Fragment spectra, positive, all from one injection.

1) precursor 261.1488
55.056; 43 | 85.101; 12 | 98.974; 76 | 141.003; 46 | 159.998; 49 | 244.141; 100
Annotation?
Ion formula probably C16H21O3+. This scan alone may not settle the call. RT = 3.9 min

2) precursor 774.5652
184.073; 22 [C5H15NO4P+] | 756.556; 100 [C42H79NO8P+] | 774.562; 79 [C42H81NO9P+ precursor]
Annotation?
Likely the lipid PC 34:2;O (C42H80NO9P, [M+H]+). RT = 4.4 min

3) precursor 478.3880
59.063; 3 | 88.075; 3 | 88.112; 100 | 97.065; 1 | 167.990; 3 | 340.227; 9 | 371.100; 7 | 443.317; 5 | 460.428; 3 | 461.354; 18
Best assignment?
Fragments with one fitting formula: 88.112 C5H14N+. Candidate ion formulas, none certain: C29H52NO4+, score 0.43. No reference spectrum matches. RT = 3.1 min

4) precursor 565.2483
159.078; 1 | 175.021; 1 | 213.164; 1 | 215.142; 2 [C15H19O+] | 223.052; 10 [C11H12O3P+] | 241.061; 2 | 243.170; 1 | 271.206; 4 [C19H27O+] | 279.114; 7 [C15H20O3P+] | 297.123; 1 | 335.177; 5 | 397.065; 3 | 413.323; 1 | 431.328; 1 | 453.121; 14 [C21H27O7P2+] | 509.185; 57 [C25H35O7P2+] | 563.462; 1 | 565.246; 100 [C29H43O7P2+ precursor]
Best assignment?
Ion formula probably C29H43O7P2+. RT = 4.7 min

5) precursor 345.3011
57.072; 5 | 71.087; 3 | 81.069; 1 | 83.085; 1 | 85.104; 4 | 95.086; 4 | 97.099; 2 | 109.103; 1 | 111.112; 1 | 123.120; 4 | 137.057; 1 | 137.130; 1 | 235.237; 2 | 253.251; 25 [C17H33O+] | 262.981; 1 | 271.264; 4 | 283.257; 1 | 285.163; 4 | 285.177; 1 | 327.288; 100 [C20H39O3+] | 327.344; 2 | 328.076; 4 | 328.088; 4 | 328.292; 2 | 345.298; 43 [C20H41O4+ precursor]
Best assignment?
Ion C20H41O4+, likely [M+H]+ of C20H40O4; structure open. This scan alone may not settle the call. RT = 3.1 min

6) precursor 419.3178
57.073; 4 | 71.087; 9 | 85.102; 7 [C6H13+] | 121.025; 1 | 127.147; 11 [C9H19+] | 149.023; 50 [C8H5O3+] | 167.033; 5 [C8H7O4+] | 252.241; 1 | 254.911; 1 | 275.164; 12 [C17H23O3+] | 293.175; 14 [C17H25O4+] | 341.174; 1 | 360.319; 1 | 378.123; 1 | 384.332; 1 | 401.295; 1 | 402.233; 1 | 402.308; 1 | 402.354; 1 | 419.315; 100 [C26H43O4+ precursor]
What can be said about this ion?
[M+H]+ of C26H42O4; probably Diisononyl phthalate, CC(C)CCCCCCOC(=O)c1ccccc1C(=O)OCCCCCCC(C)C or a near isomer. Likely class: Benzene and substituted derivatives. RT = 4.5 min.
Structure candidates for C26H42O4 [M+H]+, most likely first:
  Diisononyl phthalate, CC(C)CCCCCCOC(=O)c1ccccc1C(=O)OCCCCCCC(C)C 0.76
  Bis(3,5,5-trimethylhexyl) phthalate, CC(CCOC(=O)c1ccccc1C(=O)OCCC(C)CC(C)(C)C)CC(C)(C)C 0.08
  other 0.16

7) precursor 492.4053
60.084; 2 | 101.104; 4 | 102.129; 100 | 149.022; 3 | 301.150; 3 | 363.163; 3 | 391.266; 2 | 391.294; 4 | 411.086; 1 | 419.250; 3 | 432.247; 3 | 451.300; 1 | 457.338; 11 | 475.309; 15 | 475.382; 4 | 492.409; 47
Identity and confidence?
Ion formula probably C30H54NO4+. This scan alone may not settle the call. RT = 3.4 min

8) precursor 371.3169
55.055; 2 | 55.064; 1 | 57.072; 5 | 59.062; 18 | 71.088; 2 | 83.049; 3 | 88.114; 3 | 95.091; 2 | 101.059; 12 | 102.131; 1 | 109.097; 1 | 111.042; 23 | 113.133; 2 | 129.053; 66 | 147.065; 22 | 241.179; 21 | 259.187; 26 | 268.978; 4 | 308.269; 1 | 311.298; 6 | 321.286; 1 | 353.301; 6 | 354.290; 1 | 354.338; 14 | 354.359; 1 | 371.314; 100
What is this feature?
Ion formula probably C22H43O4+. This spectrum alone may not be enough to confirm it. RT = 3.7 min

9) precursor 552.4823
59.061; 2 | 89.057; 1 | 133.083; 6 | 149.019; 1 | 151.096; 1 | 165.094; 1 | 167.095; 1 | 169.192; 1 | 177.116; 3 | 239.145; 1 | 255.234; 2 | 283.174; 4 [C12H27O7+] | 385.318; 3 | 393.292; 1 | 429.383; 2 | 476.215; 3 | 476.243; 2 | 491.424; 1 | 494.234; 7 | 499.465; 4 | 517.453; 12 | 535.459; 44 [C30H63O7+] | 552.485; 100 [C30H66NO7+ precursor]
What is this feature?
Ion C30H66NO7+, likely [M+NH4]+ of C30H62O7; structure open. This scan alone may not settle the call. RT = 4.4 min.
Structure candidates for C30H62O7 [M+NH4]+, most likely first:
  CCCCCCCCCCCCCCCCCCOCCOCCOCCOCCOCCOCCO 0.39
  other 0.61

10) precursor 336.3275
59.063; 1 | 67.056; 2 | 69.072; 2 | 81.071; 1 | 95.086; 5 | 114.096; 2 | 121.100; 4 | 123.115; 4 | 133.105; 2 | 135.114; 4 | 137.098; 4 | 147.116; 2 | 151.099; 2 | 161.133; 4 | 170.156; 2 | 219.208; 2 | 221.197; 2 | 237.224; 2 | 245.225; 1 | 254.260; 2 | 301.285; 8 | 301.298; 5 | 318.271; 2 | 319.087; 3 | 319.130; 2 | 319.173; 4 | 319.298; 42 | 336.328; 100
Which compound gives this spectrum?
Candidate ion formulas, none certain: C22H42NO+, score 0.73. If right, neutral C22H41NO, [M+H]+. Assuming C22H42NO+: main product ions: 319.298 C22H39O+, 147.116 C11H15+, 95.086 C7H11+. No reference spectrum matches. RT = 3.9 min

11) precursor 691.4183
301.142; 29 | 411.954; 1 | 413.265; 100 [C24H38NaO4+] | 691.415; 38 [C40H60NaO8+ precursor]
What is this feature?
The ion is C40H60NaO8+. This scan alone may not settle the call. RT = 3.4 min

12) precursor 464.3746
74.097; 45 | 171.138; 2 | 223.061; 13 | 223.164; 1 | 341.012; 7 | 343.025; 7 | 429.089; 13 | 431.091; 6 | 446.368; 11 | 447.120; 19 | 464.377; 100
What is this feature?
Fragments with one fitting formula: 171.138 C10H19O2+, 74.097 C4H12N+. No confident formula. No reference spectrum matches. RT = 3.5 min

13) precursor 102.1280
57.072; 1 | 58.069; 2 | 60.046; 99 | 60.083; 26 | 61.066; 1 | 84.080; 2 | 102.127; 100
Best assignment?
Ion formula probably C6H16N+. May be an in-source fragment. RT = 4.4 min

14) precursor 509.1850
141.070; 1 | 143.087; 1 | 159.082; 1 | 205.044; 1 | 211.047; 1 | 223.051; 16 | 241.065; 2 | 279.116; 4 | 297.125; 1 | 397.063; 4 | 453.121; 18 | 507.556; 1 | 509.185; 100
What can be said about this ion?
Likely metal adduct ion. RT = 4.7 min

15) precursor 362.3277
57.072; 3 | 71.086; 2 | 83.088; 1 | 85.101; 2 | 95.084; 3 | 97.101; 1 | 109.102; 2 | 123.117; 2 | 137.130; 1 | 235.242; 2 | 253.252; 21 [C17H33O+] | 271.261; 5 [C17H35O2+] | 283.263; 1 | 313.270; 1 | 326.250; 1 | 327.290; 100 [C20H39O3+] | 345.299; 69 [C20H41O4+] | 362.325; 19 [C20H44NO4+ precursor]
Best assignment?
Likely the lipid MG 17:0 (C20H40O4, [M+NH4]+). RT = 3.1 min

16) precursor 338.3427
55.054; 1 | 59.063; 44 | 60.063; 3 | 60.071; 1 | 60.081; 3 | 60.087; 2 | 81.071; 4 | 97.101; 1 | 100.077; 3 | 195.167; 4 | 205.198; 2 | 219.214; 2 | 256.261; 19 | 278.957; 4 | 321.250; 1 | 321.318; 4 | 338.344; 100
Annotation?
Fragments with one fitting formula: 100.077 C5H10NO+, 60.081 C3H10N+. No confident formula. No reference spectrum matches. RT = 3.8 min

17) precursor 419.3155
57.072; 5 | 71.087; 11 | 85.102; 8 [C6H13+] | 121.029; 1 | 127.148; 12 [C9H19+] | 149.023; 61 [C8H5O3+] | 167.034; 3 [C8H7O4+] | 275.164; 20 [C17H23O3+] | 293.176; 11 [C17H25O4+] | 419.316; 100 [C26H43O4+ precursor]
Which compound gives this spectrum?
[M+H]+ of C26H42O4; probably Diisononyl phthalate, CC(C)CCCCCCOC(=O)c1ccccc1C(=O)OCCCCCCC(C)C or a near isomer. Likely class: Benzene and substituted derivatives. RT = 4.9 min.
Structure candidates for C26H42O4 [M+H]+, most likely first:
  Diisononyl phthalate, CC(C)CCCCCCOC(=O)c1ccccc1C(=O)OCCCCCCC(C)C 0.76
  Bis(3,5,5-trimethylhexyl) phthalate, CC(CCOC(=O)c1ccccc1C(=O)OCCC(C)CC(C)(C)C)CC(C)(C)C 0.08
  other 0.16

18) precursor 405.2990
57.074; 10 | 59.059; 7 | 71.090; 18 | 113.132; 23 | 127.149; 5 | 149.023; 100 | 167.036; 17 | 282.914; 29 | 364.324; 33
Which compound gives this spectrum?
Fragments with one fitting formula: 113.132 C8H17+, 59.059 C2H7N2+. No confident formula. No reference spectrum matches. RT = 4.4 min

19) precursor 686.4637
71.087; 1 | 113.131; 2 | 149.023; 31 [C8H5O3+] | 167.033; 7 [C8H7O4+] | 205.087; 8 | 261.152; 3 | 279.159; 37 [C16H23O4+] | 296.186; 2 | 391.285; 100 [C24H39O4+] | 408.311; 5 [C24H42NO4+] | 651.523; 2 | 686.465; 9 [C40H64NO8+ precursor]
Which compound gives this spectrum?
Ion formula probably C40H64NO8+. This ion alone may not settle the call. RT = 3.7 min

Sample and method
Sample metadata: method: positive mode QTOF; run type: pooled QC
Project: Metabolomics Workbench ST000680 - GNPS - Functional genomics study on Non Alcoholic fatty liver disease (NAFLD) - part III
